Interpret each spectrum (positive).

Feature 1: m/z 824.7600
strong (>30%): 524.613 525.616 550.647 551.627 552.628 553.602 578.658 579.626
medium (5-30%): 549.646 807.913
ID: Tentative composition C51H100NO6+. What was isolated is the M+2 isotope of that ion. RT 70.4 min.

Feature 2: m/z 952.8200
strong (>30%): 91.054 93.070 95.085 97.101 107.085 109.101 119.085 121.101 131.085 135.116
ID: Tentative composition C61H108NO6+. RT 70.4 min.

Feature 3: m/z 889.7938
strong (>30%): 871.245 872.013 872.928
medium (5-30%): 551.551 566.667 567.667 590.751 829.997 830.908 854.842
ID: Tentative composition C55H105N2O6+. This ion alone may not settle the call. RT 70.5 min.

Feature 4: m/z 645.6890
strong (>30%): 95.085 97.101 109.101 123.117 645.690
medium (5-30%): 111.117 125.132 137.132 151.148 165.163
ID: Candidate ion formulas, none certain: C45H89O+ 0.76. If right, neutral C45H88O, [M+H]+. Under C45H89O+: peaks explained: 165.163 C12H21+, 151.148 C11H19+, 137.132 C10H17+, 125.132 C9H17+, 123.117 C9H15+, 111.117 C8H15+, 109.101 C8H13+, 97.101 C7H13+, 95.085 C7H11+. RT 70.7 min.

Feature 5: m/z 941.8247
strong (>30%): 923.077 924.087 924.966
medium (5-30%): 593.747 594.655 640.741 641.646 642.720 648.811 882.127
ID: Tentative composition C59H109N2O6+. This ion alone may not settle the call. RT 70.8 min.

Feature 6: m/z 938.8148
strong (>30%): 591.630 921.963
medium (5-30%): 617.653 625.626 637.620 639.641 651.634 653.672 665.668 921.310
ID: Tentative composition C60H108NO6+. RT 70.8 min.

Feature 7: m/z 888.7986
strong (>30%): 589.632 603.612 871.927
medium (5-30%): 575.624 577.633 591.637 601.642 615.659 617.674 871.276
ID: Ion formula C56H106NO6+; adduct and structure open. This scan alone may not settle the call. RT 70.9 min.

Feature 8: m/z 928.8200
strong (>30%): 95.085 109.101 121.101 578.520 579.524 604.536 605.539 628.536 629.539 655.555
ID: Tentative composition C59H108NO6+. What was isolated is the M+2 isotope of that ion. RT 70.9 min.

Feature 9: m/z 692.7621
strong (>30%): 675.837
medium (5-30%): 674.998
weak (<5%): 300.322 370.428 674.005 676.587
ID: Reads as inorganic or metal-containing ion. This scan alone may not settle the call. RT 70.9 min.

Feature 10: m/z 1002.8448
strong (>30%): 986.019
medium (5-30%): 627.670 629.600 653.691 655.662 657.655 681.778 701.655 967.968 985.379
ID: Tentative composition C65H112NO6+. RT 71.0 min.

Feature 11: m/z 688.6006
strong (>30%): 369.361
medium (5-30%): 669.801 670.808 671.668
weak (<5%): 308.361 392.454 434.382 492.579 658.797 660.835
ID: Tentative composition C47H78NO2+. RT 71.0 min.

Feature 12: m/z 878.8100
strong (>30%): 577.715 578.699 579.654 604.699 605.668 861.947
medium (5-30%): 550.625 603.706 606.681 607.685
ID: Tentative composition C55H106NO6+. What was isolated is the M+2 isotope of that ion. RT 71.1 min.

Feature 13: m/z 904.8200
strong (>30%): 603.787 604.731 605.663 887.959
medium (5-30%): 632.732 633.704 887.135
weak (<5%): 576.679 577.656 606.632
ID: Tentative composition C57H108NO6+. What was isolated is the M+2 isotope of that ion. RT 71.1 min.

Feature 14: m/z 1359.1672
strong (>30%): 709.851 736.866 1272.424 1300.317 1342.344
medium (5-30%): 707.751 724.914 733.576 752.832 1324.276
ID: Tentative composition C94H152NO4+. This ion alone may not settle the call. Some main peaks are unassigned, so the spectrum may be mixed. RT 71.2 min.

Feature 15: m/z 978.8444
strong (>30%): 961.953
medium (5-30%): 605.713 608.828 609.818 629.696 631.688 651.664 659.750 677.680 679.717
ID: Tentative composition C63H112NO6+. Some main peaks are unassigned, so the spectrum may be mixed. RT 71.2 min.

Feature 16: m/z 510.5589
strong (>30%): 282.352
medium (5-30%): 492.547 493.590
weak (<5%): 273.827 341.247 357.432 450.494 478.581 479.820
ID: Tentative composition C34H72NO+. RT 71.3 min.

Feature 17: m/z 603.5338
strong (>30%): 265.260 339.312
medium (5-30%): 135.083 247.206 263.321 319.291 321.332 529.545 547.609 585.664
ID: Tentative composition C39H71O4+. RT 71.3 min.

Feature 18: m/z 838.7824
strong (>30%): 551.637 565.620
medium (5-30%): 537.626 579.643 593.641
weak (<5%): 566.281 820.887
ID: Ion formula C52H104NO6+; adduct and structure open. This scan alone may not settle the call. RT 71.4 min.

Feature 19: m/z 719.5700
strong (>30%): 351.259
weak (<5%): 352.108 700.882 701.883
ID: Tentative composition C49H76NaO2+. This ion alone may not settle the call. Some main peaks are unassigned, so the spectrum may be mixed. RT 71.4 min.

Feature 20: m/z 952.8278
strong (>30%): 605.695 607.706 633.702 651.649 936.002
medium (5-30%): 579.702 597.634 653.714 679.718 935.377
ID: Tentative composition C61H110NO6+. RT 71.4 min.

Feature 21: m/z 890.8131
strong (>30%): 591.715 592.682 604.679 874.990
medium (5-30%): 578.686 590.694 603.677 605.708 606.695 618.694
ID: Tentative composition C56H108NO6+. RT 71.5 min.

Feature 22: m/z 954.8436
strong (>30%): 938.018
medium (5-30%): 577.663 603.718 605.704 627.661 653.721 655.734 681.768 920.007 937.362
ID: Tentative composition C61H112NO6+. Some main peaks are unassigned, so the spectrum may be mixed. RT 71.5 min.

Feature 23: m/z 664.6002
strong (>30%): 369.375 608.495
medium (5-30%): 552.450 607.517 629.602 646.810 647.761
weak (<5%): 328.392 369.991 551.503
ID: Reads as inorganic or metal-containing ion. This scan alone may not settle the call. RT 71.6 min.

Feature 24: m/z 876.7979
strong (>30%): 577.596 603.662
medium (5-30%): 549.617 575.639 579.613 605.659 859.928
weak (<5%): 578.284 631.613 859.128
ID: Ion formula C55H106NO6+; adduct and structure open. This scan alone may not settle the call. RT 71.6 min.

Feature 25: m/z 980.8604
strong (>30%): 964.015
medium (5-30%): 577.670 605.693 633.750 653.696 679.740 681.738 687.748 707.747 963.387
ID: Tentative composition C63H114NO6+. Some main peaks are unassigned, so the spectrum may be mixed. RT 71.6 min.

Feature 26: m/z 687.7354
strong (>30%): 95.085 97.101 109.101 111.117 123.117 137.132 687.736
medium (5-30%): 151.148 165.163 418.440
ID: Fragments with one fitting formula: 165.163 C12H21+, 151.148 C11H19+, 137.132 C10H17+, 123.117 C9H15+, 111.117 C8H15+, 109.101 C8H13+, 97.101 C7H13+, 95.085 C7H11+. Candidate ion formulas, none certain: C48H95O+ 0.34. RT 71.7 min.

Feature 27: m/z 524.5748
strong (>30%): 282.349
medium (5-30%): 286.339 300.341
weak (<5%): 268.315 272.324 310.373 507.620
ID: Ion formula C35H74NO+; adduct and structure open. This scan alone may not settle the call. RT 71.7 min.

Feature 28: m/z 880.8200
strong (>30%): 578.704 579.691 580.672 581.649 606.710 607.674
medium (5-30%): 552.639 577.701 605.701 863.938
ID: Tentative composition C55H108NO6+. What was isolated is the M+2 isotope of that ion. RT 71.7 min.

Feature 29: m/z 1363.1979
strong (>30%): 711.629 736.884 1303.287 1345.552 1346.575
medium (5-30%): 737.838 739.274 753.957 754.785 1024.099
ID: Tentative composition C94H156NO4+. This ion alone may not settle the call. Some main peaks are unassigned, so the spectrum may be mixed. RT 71.7 min.

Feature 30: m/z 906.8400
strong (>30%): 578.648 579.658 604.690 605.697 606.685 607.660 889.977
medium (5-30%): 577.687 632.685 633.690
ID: Tentative composition C57H112NO6+. Class: Glycerolipids. This scan alone may not settle the call. RT 71.8 min.
Peak assignments: 633.690: C44H89O+; 605.697: C43H89+

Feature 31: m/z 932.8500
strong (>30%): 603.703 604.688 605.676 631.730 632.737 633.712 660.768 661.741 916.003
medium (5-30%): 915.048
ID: Tentative composition C59H112NO6+. What was isolated is the M+2 isotope of that ion. RT 71.9 min.

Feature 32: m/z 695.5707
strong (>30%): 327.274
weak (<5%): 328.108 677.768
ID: Ion formula C47H76NaO2+; adduct and structure open. This scan alone may not settle the call. Some main peaks are unassigned, so the spectrum may be mixed. RT 71.9 min.

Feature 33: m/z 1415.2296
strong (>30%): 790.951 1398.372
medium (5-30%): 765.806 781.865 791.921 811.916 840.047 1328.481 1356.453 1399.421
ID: Tentative composition C98H160NO4+. This ion alone may not settle the call. Some main peaks are unassigned, so the spectrum may be mixed. RT 71.9 min.

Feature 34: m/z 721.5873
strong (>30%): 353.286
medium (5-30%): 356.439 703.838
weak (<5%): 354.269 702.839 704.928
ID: Tentative composition C49H78NaO2+. This scan alone may not settle the call. RT 71.9 min.

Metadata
Source: Homo sapiens
MS platform: LTQ Orbitrap Velos
Study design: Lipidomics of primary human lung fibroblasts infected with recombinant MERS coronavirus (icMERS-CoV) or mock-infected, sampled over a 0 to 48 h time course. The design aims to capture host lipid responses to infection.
Run details: treatment: icMERS-CoV infection; material: primary lung fibroblasts; time: 12 h; method: lipidomics LC-MS/MS, HSST3 column, positive mode
Dataset: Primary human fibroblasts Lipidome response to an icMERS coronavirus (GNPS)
